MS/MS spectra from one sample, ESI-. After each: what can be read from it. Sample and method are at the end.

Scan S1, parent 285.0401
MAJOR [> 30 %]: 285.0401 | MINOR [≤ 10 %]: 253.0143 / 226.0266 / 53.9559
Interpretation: Ion C15H9O6-, likely [M-H]- of C15H10O6; structure open. Estimated probability 0.76.
Ranked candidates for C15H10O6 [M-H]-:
35% 2-hydroxyvertixanthone, COC(=O)c1c(O)ccc2oc3cccc(O)c3c(=O)c12
10% Nigricanin, COC1Oc2c(O)ccc3c(=O)oc4c(O)ccc1c4c23
55% other

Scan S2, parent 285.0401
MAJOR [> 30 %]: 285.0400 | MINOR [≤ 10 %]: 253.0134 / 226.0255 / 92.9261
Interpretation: Ion C15H9O6-, likely [M-H]- of C15H10O6; structure open.

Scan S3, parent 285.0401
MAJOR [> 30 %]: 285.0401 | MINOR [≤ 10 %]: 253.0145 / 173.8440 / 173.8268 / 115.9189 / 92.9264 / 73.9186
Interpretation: Composition C15H9O6-; not identified further. This scan alone may not settle the call.

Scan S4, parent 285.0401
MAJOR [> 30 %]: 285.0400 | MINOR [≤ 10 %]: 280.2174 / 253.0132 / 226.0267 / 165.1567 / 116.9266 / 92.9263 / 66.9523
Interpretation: Composition C15H9O6-; not identified further. This scan alone may not settle the call.

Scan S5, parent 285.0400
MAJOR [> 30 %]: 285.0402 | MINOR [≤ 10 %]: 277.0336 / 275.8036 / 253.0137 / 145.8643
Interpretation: Composition C15H9O6-; not identified further. This scan alone may not settle the call.

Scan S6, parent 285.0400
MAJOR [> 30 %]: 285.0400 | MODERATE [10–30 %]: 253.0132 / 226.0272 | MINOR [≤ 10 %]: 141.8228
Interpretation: Ion C15H9O6-, likely [M-H]- of C15H10O6; structure open.
